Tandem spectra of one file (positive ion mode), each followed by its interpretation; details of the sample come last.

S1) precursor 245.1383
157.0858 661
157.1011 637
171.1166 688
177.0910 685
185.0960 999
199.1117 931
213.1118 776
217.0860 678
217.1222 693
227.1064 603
Composition C12H21O5+; not identified further. Another ion of the same compound would help confirm this. Eluted at 5.7 min.

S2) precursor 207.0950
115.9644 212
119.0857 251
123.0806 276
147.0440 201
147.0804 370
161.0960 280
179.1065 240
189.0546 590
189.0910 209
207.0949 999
Fragments with one fitting formula: 119.0857 C9H11+. Eluted at 5.8 min.

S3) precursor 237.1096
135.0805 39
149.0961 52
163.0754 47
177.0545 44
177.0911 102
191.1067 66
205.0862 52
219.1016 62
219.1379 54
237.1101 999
Best ion formula, uncertain: C11H18NaO4+. Estimated probability 0.55. Eluted at 5.9 min.
Assigned peaks: 135.0805 C9H11O+ | 149.0961 C10H13O+ | 163.0754 C10H11O2+ | 177.0911 C11H13O2+ | 237.1101 C11H18NaO4+ precursor

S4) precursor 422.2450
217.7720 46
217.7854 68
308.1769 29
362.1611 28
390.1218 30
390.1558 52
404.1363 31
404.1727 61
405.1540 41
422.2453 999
Unassigned. Eluted at 5.9 min.

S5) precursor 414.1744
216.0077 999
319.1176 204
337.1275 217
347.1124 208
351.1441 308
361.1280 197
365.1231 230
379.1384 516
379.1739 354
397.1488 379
Neutral losses: NH3 to 397.1488, H2O + NH3 to 379.1384. Eluted at 6.0 min.

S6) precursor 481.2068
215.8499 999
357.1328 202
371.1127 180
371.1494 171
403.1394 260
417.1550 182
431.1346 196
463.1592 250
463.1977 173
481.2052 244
Likely formula C24H32O10 ([M+H]+, ion C24H33O10+). Eluted at 6.0 min.

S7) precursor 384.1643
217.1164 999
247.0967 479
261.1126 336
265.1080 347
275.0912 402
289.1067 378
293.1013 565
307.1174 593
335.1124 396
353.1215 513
Likely calcium adduct ion: CaC18H32O4S+. Estimated probability 0.65. Eluted at 6.0 min.

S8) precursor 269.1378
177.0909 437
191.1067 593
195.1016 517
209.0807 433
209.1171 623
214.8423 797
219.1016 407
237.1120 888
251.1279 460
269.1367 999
Neutral losses: H2O to 251.1279, CH4O to 237.1120, C2H4O2 to 209.1171. Eluted at 6.0 min.

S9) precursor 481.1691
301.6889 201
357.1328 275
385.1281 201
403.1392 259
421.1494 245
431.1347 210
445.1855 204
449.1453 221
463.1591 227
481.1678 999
Reads as metal adduct ion. Estimated probability 0.56. Eluted at 6.0 min.

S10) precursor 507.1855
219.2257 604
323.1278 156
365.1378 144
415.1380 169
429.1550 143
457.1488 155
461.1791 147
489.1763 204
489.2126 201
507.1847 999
Likely formula C25H30O11 ([M+H]+, ion C25H31O11+). Eluted at 6.1 min.

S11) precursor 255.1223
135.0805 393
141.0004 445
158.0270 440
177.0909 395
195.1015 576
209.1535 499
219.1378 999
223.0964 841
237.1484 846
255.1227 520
Composition C13H19O5+; not identified further. Estimated probability 0.99. Eluted at 6.5 min.
Assigned peaks: 135.0805 C9H11O+ | 177.0909 C11H13O2+ | 195.1015 C11H15O3+ | 223.0964 C12H15O4+ | 255.1227 C13H19O5+ precursor

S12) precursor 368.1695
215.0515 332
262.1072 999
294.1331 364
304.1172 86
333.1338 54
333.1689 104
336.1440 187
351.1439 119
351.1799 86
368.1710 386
Best ion formula, uncertain: C18H26NO7+. Estimated probability 0.62. Eluted at 6.6 min.
Assigned peaks: 262.1072 C14H16NO4+ | 333.1338 C18H21O6+ | 336.1440 C17H22NO6+ | 351.1439 C18H23O7+ | 368.1710 C18H26NO7+ precursor

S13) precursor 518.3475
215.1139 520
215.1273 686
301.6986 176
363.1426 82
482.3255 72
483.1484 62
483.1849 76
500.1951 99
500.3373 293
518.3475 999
Best ion formula, uncertain: C30H48NO6+. Eluted at 6.6 min.

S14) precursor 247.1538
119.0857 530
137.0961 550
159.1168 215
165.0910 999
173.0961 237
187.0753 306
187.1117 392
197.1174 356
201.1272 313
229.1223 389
Likely formula C12H22O5 ([M+H]+, ion C12H23O5+). Eluted at 6.7 min.

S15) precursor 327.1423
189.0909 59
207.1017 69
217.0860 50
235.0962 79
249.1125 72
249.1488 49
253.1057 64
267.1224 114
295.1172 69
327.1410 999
Neutral losses: CH4O to 295.1172, C2H4O2 to 267.1224. Eluted at 6.8 min.

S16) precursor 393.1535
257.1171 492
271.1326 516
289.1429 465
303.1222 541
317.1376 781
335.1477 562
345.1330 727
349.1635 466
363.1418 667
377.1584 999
Composition C20H25O8+; not identified further. Estimated probability 0.99. Eluted at 6.8 min.
Assigned peaks: 257.1171 C16H17O3+ | 271.1326 C17H19O3+ | 345.1330 C19H21O6+

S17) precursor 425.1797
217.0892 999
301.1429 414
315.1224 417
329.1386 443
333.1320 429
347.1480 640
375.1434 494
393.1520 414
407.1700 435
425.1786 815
Neutral losses: H2O to 407.1700. Eluted at 6.8 min.

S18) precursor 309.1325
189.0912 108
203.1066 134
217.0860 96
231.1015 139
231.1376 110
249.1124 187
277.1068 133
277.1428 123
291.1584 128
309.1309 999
Formula candidates: C16H21O6+ 0.82. If right, neutral C16H20O6, [M+H]+. If C16H21O6+: fragment formulas: 277.1068 C15H17O5+, 249.1124 C14H17O4+, 231.1376 C15H19O2+, 231.1015 C14H15O3+, 217.0860 C13H13O3+, 203.1066 C13H15O2+, 189.0912 C12H13O2+. Neutral losses: CH4O to 277.1068, C2H4O2 to 249.1124. Eluted at 6.9 min.

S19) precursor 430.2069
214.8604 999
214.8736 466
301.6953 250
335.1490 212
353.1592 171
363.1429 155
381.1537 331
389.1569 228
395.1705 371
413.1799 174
Likely formula C20H28O9 ([M+NH4]+, ion C20H32NO9+). Eluted at 7.0 min.

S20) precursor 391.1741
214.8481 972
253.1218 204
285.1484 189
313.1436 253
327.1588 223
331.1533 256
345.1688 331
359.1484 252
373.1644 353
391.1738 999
Likely formula C21H26O7 ([M+H]+, ion C21H27O7+). Estimated probability 0.90. Eluted at 7.2 min.
Assigned peaks: 285.1484 C18H21O3+ | 313.1436 C19H21O4+ | 327.1588 C20H23O4+ | 373.1644 C21H25O6+ | 391.1738 C21H27O7+ precursor

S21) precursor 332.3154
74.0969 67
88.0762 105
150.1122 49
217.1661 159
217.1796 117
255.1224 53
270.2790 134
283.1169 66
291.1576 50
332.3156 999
Composition C19H42NO3+; not identified further. This scan alone may not settle the call. Eluted at 7.2 min.

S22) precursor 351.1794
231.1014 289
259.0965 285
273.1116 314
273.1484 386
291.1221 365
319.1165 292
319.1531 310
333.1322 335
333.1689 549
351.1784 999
Neutral losses: H2O to 333.1689, CH4O to 319.1531. Eluted at 7.3 min.

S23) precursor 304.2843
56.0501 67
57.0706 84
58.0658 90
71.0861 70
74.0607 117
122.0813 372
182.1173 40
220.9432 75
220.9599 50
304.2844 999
Best ion formula, uncertain: C17H38NO3+. Estimated probability 0.90. Eluted at 7.4 min.
Assigned peaks: 56.0501 C3H6N+ | 57.0706 C4H9+ | 58.0658 C3H8N+ | 71.0861 C5H11+ | 74.0607 C3H8NO+ | 122.0813 C4H12NO3+ | 304.2844 C17H38NO3+ precursor

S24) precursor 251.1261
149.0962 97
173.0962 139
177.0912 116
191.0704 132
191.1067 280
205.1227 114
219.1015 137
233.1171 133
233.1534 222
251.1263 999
Neutral losses: H2O to 233.1171, CH4O to 219.1015, C2H4O2 to 191.1067. Fragments with one fitting formula: 149.0962 C10H13O+. Eluted at 7.6 min.

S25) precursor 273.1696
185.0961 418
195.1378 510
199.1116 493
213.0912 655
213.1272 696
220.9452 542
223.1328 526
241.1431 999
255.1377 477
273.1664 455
Likely formula C14H24O5 ([M+H]+, ion C14H25O5+). This scan alone may not settle the call. Estimated probability 0.93. Eluted at 7.7 min.
Assigned peaks: 185.0961 C13H13O+ | 195.1378 C12H19O2+ | 223.1328 C13H19O3+ | 241.1431 C13H21O4+

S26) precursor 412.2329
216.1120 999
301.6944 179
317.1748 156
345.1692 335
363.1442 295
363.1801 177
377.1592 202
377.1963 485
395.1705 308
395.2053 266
Likely formula C21H30O7 ([M+NH4]+, ion C21H34NO7+). Eluted at 7.7 min.

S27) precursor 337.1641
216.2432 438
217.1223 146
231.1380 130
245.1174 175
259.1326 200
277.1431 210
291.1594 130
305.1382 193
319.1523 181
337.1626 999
Neutral losses: CH4O to 305.1382, CH2O2 to 291.1594, C2H4O2 to 277.1431. Eluted at 8.0 min.

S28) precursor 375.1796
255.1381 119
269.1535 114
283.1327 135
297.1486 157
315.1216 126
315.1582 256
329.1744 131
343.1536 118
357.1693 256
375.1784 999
Neutral losses: H2O to 357.1693, CH4O to 343.1536, CH2O2 to 329.1744. Eluted at 8.0 min.

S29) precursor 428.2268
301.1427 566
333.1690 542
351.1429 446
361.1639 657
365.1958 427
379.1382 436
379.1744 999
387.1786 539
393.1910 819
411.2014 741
Neutral losses: NH3 to 411.2014, H2O + NH3 to 393.1910. Eluted at 8.1 min.

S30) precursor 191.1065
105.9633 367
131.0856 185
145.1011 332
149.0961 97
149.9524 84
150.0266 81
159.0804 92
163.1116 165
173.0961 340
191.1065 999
Composition C12H15O2+; not identified further. Estimated probability 1.00. Eluted at 8.2 min.
Assigned peaks: 131.0856 C10H11+ | 145.1011 C11H13+ | 149.0961 C10H13O+ | 159.0804 C11H11O+ | 163.1116 C11H15O+ | 173.0961 C12H13O+ | 191.1065 C12H15O2+ precursor

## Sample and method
Study organism: Synechococcus and Environmental
MS platform: Q-Exactive HF
Preparation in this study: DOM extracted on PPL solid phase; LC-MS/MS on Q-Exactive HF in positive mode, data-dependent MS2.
Method: Q-Exactive HF, positive mode, MS2
Data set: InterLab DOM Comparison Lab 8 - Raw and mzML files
Tags: InterLab DOM Samples
